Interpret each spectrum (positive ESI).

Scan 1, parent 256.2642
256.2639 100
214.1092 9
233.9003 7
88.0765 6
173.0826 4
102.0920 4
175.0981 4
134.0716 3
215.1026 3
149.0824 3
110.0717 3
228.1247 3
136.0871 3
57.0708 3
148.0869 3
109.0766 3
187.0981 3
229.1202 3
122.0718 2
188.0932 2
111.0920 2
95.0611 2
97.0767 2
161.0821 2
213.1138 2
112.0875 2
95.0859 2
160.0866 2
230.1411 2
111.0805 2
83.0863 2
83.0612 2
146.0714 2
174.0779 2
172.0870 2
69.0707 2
Best ion formula, uncertain: C16H34NO+. This scan alone may not settle the call. Observed at 7.0 min.

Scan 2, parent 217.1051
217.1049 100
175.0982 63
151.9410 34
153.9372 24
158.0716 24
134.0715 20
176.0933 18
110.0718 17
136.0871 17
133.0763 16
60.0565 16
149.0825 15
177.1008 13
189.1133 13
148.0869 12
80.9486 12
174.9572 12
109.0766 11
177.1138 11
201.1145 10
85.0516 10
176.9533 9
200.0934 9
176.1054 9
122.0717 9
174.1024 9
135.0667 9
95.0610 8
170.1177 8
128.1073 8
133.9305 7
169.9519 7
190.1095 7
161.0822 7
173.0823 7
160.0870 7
Fragments with one fitting formula: 136.0871 C7H10N3+, 134.0715 C7H8N3+, 133.0763 C8H9N2+, 122.0717 C6H8N3+, 110.0718 C5H8N3+, 109.0766 C6H9N2+, 95.0610 C5H7N2+. Often a marker: 110.0718 (histidine immonium); isomers are possible. No formula scored well. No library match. Observed at 7.0 min.

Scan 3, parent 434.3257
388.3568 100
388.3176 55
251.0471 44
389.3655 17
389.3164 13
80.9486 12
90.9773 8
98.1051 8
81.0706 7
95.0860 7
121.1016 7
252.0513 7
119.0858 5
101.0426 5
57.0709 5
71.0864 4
Best ion formula, uncertain: C26H44NO4+. This spectrum alone may not be enough to confirm it. Some main peaks are unassigned, so the spectrum may be mixed. Observed at 7.0 min.

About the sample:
Organism or sample type: Mus musculus
Acquired on: Q Exactive Plus
Sample: material: cells; treatment: acetamiprid; strain: Neuro-2a
Project: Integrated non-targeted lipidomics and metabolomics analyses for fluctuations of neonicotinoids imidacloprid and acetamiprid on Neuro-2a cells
